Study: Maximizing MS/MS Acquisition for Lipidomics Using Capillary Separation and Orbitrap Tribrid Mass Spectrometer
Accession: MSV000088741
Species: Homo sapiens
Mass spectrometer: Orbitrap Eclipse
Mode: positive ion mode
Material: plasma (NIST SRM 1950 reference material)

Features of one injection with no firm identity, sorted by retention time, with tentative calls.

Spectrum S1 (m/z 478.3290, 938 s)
62.0599 [11] [C2H8NO+] / 86.0961 [57] [C5H12N+] / 149.0445 [11] / 163.0151 [13] [C5H8O4P+] / 221.0838 [10] / 223.0819 [11] / 239.0945 [10] / 337.2733 [100] [C21H37O3+] /
419.2553 [18] [C21H40O6P+ (C3H9N lost)] / 478.3286 [100] [precursor]
Tentatively the lipid LPC 16:0 (C24H50NO7P, [M+H-H2O]+). This ion alone may not settle the call. Confidence 0.55.

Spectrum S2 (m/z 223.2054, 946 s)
57.0697 [30] [C4H9+] / 69.0332 [53] [C4H5O+] / 69.0696 [54] [C5H9+] / 73.0465 [43] / 91.0569 [29] / 97.0645 [29] [C6H9O+] / 107.0851 [32] [C8H11+] / 125.0956 [86] [C8H13O+ (C7H14 lost)] /
149.0229 [100] / 223.2053 [73] [precursor]
Ion C15H27O+, likely [M+H]+ of C15H26O; structure open. Confidence 0.94.

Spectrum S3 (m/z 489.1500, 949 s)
95.0490 [4] / 105.0334 [79] / 105.8470 [4] / 119.0854 [5] / 123.0239 [51] [C7H4FO+] / 285.3058 [4] / 392.3472 [4] / 411.1034 [27] /
418.9968 [4] / 489.1506 [100] [precursor]
Best ion formula, uncertain: C32H22FO4+. Confidence 0.57.

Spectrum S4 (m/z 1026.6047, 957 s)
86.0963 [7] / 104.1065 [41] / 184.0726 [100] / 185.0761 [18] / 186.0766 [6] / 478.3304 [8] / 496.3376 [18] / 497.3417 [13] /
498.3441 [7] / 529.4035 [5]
By mass alone: 104.1065 C5H14NO+, 86.0963 C5H12N+. Often a marker: 104.1065 (choline); isomers are possible.

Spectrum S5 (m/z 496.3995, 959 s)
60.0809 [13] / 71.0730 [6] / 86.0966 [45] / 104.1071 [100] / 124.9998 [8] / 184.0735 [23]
By mass alone: 104.1071 C5H14NO+, 86.0966 C5H12N+, 60.0809 C3H10N+. Often a marker: 104.1071 (choline); isomers are possible.

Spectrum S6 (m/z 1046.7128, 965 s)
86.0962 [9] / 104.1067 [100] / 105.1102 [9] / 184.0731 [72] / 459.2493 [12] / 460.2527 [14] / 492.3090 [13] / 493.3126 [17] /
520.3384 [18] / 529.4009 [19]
By mass alone: 104.1067 C5H14NO+, 86.0962 C5H12N+. Often a marker: 104.1067 (choline); isomers are possible.

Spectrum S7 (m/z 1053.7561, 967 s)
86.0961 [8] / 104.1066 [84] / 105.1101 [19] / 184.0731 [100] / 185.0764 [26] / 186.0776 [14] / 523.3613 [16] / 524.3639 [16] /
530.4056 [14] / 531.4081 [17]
By mass alone: 104.1066 C5H14NO+, 86.0961 C5H12N+. Often a marker: 104.1066 (choline); isomers are possible.

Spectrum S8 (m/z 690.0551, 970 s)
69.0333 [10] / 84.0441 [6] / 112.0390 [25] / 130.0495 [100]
By mass alone: 130.0495 C5H8NO3+, 112.0390 C5H6NO2+, 84.0441 C4H6NO+, 69.0333 C4H5O+. Candidate ion formulas, none certain: C26H21NNaO20+ (100% of fragment height); C21H25NO23P+ (100% of fragment height).

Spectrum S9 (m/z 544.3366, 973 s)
86.0962 [9] [C5H12N+] / 88.1118 [9] [C5H14N+] / 89.0594 [6] / 104.1066 [100] [C5H14NO+] / 105.1101 [13] / 133.0856 [6] / 146.9813 [6] [C2H5NaO4P+] / 184.0730 [82] /
487.2720 [26]
Ion C26H52NNaO7P+, likely [M+Na]+ of C26H52NO7P; structure open. Likely class: Glycerophospholipids. Confidence 0.97.

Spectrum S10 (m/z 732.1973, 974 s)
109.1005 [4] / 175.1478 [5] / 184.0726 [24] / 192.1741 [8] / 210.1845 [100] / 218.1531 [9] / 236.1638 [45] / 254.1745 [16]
No annotation.

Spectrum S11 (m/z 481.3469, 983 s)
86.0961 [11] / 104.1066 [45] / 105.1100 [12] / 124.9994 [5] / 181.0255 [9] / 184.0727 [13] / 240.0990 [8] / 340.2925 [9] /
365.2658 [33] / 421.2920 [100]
By mass alone: 104.1066 C5H14NO+, 86.0961 C5H12N+. Often a marker: 104.1066 (choline); isomers are possible.

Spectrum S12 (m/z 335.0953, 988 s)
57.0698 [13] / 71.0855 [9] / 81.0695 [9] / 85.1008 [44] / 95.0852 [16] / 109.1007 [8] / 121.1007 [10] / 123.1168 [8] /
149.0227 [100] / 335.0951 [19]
By mass alone: 123.1168 C9H15+, 121.1007 C9H13+, 109.1007 C8H13+, 95.0852 C7H11+, 85.1008 C6H13+, 81.0695 C6H9+, 71.0855 C5H11+, 57.0698 C4H9+. Candidate ion formulas, none certain: C11H20NaO10+ (90% of fragment height); C17H19O5S+ (90% of fragment height).

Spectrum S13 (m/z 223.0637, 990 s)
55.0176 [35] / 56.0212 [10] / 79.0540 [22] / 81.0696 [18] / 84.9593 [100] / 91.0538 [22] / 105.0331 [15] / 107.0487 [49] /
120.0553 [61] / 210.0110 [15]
By mass alone: 120.0553 C6H6N3+, 107.0487 C7H7O+, 91.0538 C7H7+, 81.0696 C6H9+, 79.0540 C6H7+, 55.0176 C3H3O+. Often a marker: 91.0538 (benzyl or tropylium); isomers are possible.

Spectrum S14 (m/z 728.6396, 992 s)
184.0728 [22] [C9H12O4+•] / 270.3152 [100] [C18H40N+] / 271.3187 [86] / 272.3221 [31]
Best ion formula, uncertain: C43H86NO7+. Confidence 0.68.

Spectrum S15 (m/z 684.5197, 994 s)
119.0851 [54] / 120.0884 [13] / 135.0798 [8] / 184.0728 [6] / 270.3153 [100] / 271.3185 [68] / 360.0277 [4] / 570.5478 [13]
By mass alone: 135.0798 C9H11O+, 119.0851 C9H11+.

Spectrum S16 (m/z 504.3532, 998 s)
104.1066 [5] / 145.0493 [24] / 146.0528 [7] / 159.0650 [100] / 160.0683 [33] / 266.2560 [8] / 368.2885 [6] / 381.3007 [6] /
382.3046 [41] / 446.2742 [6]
By mass alone: 159.0650 C7H11O4+, 145.0493 C6H9O4+, 104.1066 C5H14NO+.

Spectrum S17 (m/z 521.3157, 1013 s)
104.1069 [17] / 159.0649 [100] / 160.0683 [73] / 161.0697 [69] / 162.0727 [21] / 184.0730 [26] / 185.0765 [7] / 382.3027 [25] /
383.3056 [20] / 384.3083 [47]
By mass alone: 159.0649 C7H11O4+, 104.1069 C5H14NO+. Often a marker: 104.1069 (choline); isomers are possible.

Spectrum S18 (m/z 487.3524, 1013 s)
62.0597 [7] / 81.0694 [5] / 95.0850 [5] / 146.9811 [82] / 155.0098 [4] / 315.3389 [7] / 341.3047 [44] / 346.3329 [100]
Mass differences fit C2H8NO4P to 346.3329. By mass alone: 95.0850 C7H11+, 81.0694 C6H9+, 62.0597 C2H8NO+.

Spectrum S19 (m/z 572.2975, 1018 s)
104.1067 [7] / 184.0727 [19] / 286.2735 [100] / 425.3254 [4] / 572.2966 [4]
Candidate ion formulas, none certain: C28H47NO9P+ (77% of fragment height). Top candidate: [M+H]+ of C28H46NO9P. Under C28H47NO9P+: fragment formulas: 425.3254 C25H45O5+, 286.2735 C17H36NO2+, 184.0727 C5H15NO4P+, 104.1067 C5H14NO+.

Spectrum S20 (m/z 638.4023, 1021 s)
184.0729 [100] [C5H15NO4P+] / 526.1840 [10] / 582.2468 [18]
Tentatively the lipid PC 23:1;O2 (C31H60NO10P, [M+H]+). Confidence 0.54.

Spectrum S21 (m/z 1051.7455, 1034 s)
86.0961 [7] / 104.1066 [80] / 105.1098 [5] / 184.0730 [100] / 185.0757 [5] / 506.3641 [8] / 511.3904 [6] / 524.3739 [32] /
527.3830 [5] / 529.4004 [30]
By mass alone: 104.1066 C5H14NO+, 86.0961 C5H12N+. Often a marker: 104.1066 (choline); isomers are possible.

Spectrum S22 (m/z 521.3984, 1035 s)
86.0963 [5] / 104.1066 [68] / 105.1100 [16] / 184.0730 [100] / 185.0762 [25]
By mass alone: 104.1066 C5H14NO+, 86.0963 C5H12N+. Often a marker: 104.1066 (choline); isomers are possible. Candidate ion formulas, none certain: C27H57N2O5S+ (66% of fragment height).

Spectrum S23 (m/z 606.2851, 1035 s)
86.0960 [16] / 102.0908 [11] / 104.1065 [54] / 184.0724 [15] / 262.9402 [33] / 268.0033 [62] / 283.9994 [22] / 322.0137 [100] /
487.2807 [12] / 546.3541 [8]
By mass alone: 104.1065 C5H14NO+, 102.0908 C5H12NO+, 86.0960 C5H12N+. Often a marker: 104.1065 (choline); isomers are possible.

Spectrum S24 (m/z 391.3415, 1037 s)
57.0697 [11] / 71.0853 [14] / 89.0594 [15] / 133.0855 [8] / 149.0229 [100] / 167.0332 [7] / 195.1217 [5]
Best ion formula, uncertain: C22H47O5+.

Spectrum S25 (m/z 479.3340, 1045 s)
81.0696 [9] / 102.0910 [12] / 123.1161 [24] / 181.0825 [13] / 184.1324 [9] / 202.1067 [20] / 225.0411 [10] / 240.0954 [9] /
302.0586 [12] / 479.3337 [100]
By mass alone: 123.1161 C9H15+, 102.0910 C5H12NO+, 81.0696 C6H9+.

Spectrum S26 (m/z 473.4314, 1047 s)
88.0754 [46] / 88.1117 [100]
Candidate ion formulas, none certain: C27H57N2O4+ (73% of fragment height). Under C27H57N2O4+: fragments: 88.1117 C5H14N+, 88.0754 C4H10NO+.

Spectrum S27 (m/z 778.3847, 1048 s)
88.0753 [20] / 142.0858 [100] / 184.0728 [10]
By mass alone: 142.0858 C7H12NO2+, 88.0753 C4H10NO+.

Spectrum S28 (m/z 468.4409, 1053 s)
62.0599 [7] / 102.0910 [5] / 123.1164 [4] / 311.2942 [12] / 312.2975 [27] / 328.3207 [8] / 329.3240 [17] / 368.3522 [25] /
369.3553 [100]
Best ion formula, uncertain: C29H58NO3+. Much of the strong signal is not assigned to this ion.

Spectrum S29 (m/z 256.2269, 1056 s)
55.0542 [36] [C4H7+] / 57.0698 [53] [C4H9+] / 67.0541 [37] [C5H7+] / 69.0697 [76] [C5H9+] / 81.0697 [67] [C6H9+] / 83.0853 [51] [C6H11+] / 88.0755 [92] [C4H10NO+] / 95.0853 [100] [C7H11+] /
102.0911 [40] [C5H12NO+] / 109.1008 [56] [C8H13+]
Best ion formula, uncertain: C15H30NO2+. The call may need more than this one scan. Confidence 0.82.

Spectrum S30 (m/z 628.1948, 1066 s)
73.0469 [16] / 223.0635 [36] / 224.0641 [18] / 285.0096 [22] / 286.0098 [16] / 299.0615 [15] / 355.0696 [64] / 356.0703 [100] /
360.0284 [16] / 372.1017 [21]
Reads as siloxane background ion. Confidence 0.95.

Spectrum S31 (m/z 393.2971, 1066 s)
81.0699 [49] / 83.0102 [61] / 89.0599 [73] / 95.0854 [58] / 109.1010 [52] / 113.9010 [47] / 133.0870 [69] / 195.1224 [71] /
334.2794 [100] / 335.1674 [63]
Best ion formula, uncertain: C22H42NaO4+. The call may need more than this one scan. Much of the strong signal is not assigned to this ion.

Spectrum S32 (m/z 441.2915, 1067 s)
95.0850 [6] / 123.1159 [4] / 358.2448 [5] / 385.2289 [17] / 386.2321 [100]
Mass differences fit C4H8 to 385.2289. By mass alone: 95.0850 C7H11+.

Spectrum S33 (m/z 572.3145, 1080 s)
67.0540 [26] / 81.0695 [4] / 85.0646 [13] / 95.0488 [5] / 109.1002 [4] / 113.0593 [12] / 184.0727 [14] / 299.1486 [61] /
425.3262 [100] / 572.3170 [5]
By mass alone: 113.0593 C6H9O2+, 95.0488 C6H7O+, 85.0646 C5H9O+, 67.0540 C5H7+. Candidate ion formulas, none certain: C32H47NO6P+ (73% of fragment height).

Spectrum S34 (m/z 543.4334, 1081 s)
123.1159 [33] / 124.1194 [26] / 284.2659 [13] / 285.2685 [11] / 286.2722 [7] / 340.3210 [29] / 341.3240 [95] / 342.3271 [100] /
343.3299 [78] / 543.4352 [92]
By mass alone: 123.1159 C9H15+.
